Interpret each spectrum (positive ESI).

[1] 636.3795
m/z 59.0489(113)[C3H7O+] 87.0439(57)[C4H7O2+] 89.0595(334)[C4H9O2+ (piece *CCOCCO)] 103.0388(56)[C4H7O3+] 103.0756(32) 117.0545(1000)[C5H9O3+] 133.0858(180)[C6H13O3+ (piece *CCOCCOCCO)] 161.0803(41)[C7H13O4+]
-> [M+NH4]+ of C27H54O15, probably COC(=O)COCCOCCOCCOCCOCCOCCOCCOCCOCCOCCOCCOCCO. (p = 0.74). Observed at 503 s.
Structure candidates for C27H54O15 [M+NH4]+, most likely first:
  COC(=O)COCCOCCOCCOCCOCCOCCOCCOCCOCCOCCOCCOCCO: 0.74
  O=C(O)CCOCCOCCOCCOCCOCCOCCOCCOCCOCCOCCOCCOCCO: 0.06
  something else: 0.20

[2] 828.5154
m/z 87.0440(224)[C4H7O2+] 89.0596(1000)[C4H9O2+] 107.0706(46)[C4H11O3+] 117.0915(32) 133.0860(538)[C6H13O3+] 177.1124(48)[C8H17O4+]
-> [M+NH4]+ of C36H74O19; best candidate, uncertain: OCCOCCOCCOCCOCCOCCOCCOCCOCCOCCOCCOCCOCCOCCOCCOCCOCCOCCO. Likely class: Organooxygen compounds. (p = 0.69). Observed at 512 s.
Structure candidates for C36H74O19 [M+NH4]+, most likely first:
  OCCOCCOCCOCCOCCOCCOCCOCCOCCOCCOCCOCCOCCOCCOCCOCCOCCOCCO: 0.69
  something else: 0.31

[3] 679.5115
m/z 100.1118(325)[C6H14N+] 209.1647(939)[C12H21N2O+] 210.1487(1000)[C12H20NO2+] 226.1910(178)[C12H24N3O+] 227.1755(96)[C12H23N2O2+] 228.1590(194)[C12H22NO3+] 309.2532(182)[C18H33N2O2+] 326.2798(380)[C18H36N3O2+] 336.2278(440)[C18H30N3O3+] 337.2116(97)[C18H29N2O4+] 343.3066(130)[C18H39N4O2+] 435.3324(234)[C24H43N4O3+] 452.3593(218)[C24H46N5O3+] 552.4486(142)[C30H58N5O4+]
-> [M+H]+ of C36H66N6O6; a weak lead is O=C1CCCCC(=O)NCCCCCCNC(=O)CCCCC(=O)NCCCCCCNC(=O)CCCCC(=O)NCCCCCCN1 or something close to it. Likely class: Lactams. (p = 0.51). Observed at 535 s.
Structure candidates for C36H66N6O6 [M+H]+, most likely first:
  O=C1CCCCC(=O)NCCCCCCNC(=O)CCCCC(=O)NCCCCCCNC(=O)CCCCC(=O)NCCCCCCN1: 0.35
  something else: 0.65

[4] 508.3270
m/z 110.0963(793)[C7H12N+] 350.2700(31) 416.3176(111) 434.3266(257)[C26H44NO4+] 454.3075(45) 462.3342(42) 472.3057(398)[C28H42NO5+] 490.2259(63) 490.2592(97) 490.3162(1000)[C28H44NO6+] 508.3291(365)[C28H46NO7+ precursor]
-> Ion C28H46NO7+, likely [M+H]+ of C28H45NO7; structure open. (p = 0.74). Observed at 528 s.
Structure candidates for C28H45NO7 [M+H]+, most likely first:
  Borrelidin J, CC(CC(C)CC(C)C(O)C(C#N)=CC=CCC(O)C1CCCC1C(=O)O)CC(C)C(O)CC(=O)O: 0.08
  CC1CCC2N(C1)CC1C(C(O)C(O)C3(O)C1CC14OCC5(O)C(O)CCC1(C)C5CCC34)C2(C)O (in silico): 0.08
  something else: 0.84

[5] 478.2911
m/z 102.0659(102)[C3H8N3O+] 436.2696(38) 443.2536(44)[C25H35N2O5+] 460.1998(42) 460.2251(41) 460.2802(944)[C25H38N3O5+] 461.2835(176) 478.2907(1000)[C25H40N3O6+ precursor]
-> Ion C25H40N3O6+, likely [M+H]+ of C25H39N3O6; structure open. (p = 0.88). Observed at 508 s.

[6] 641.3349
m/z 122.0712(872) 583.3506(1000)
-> Ion formula C27H54NaO15+; adduct and structure open. Another ion of the same compound would help confirm this. Observed at 504 s.

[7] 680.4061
m/z 59.0489(131)[C3H7O+] 87.0437(64)[C4H7O2+] 89.0594(325)[C4H9O2+] 103.0387(32) 117.0545(1000)[C5H9O3+] 133.0858(174)[C6H13O3+] 161.0810(45)[C7H13O4+]
-> [M+NH4]+ of C29H58O16; best candidate, uncertain: COC(=O)COCCOCCOCCOCCOCCOCCOCCOCCOCCOCCOCCOCCOCCO. Likely class: Carboxylic acids and derivatives. (p = 0.68). Observed at 520 s.
Structure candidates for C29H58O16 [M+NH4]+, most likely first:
  COC(=O)COCCOCCOCCOCCOCCOCCOCCOCCOCCOCCOCCOCCOCCO: 0.68
  O=C(O)CCOCCOCCOCCOCCOCCOCCOCCOCCOCCOCCOCCOCCOCCO: 0.03
  something else: 0.29

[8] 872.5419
m/z 87.0438(264)[C4H7O2+] 89.0595(1000)[C4H9O2+ (piece *CCOCCO)] 107.0705(68)[C4H11O3+ (piece *OCCOCCO)] 117.0907(38) 131.0708(59)[C6H11O3+] 133.0859(516)[C6H13O3+ (piece *CCOCCOCCO)] 177.1120(71)[C8H17O4+ (piece *CCOCCOCCOCCO)]
-> [M+NH4]+ of C38H78O20, probably OCCOCCOCCOCCOCCOCCOCCOCCOCCOCCOCCOCCOCCOCCOCCOCCOCCOCCOCCO. Likely class: Organooxygen compounds. (p = 0.72). Observed at 525 s.
Structure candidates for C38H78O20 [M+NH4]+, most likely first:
  OCCOCCOCCOCCOCCOCCOCCOCCOCCOCCOCCOCCOCCOCCOCCOCCOCCOCCOCCO: 0.72
  something else: 0.28

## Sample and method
Source given for the study: environmental samples
Acquired on: Q Exactive
Preparation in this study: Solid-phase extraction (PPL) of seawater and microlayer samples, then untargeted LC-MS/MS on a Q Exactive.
Material: total organic matter
Extract: solid-phase extraction (PPL)
Setting: seaspray mesocosm
Project: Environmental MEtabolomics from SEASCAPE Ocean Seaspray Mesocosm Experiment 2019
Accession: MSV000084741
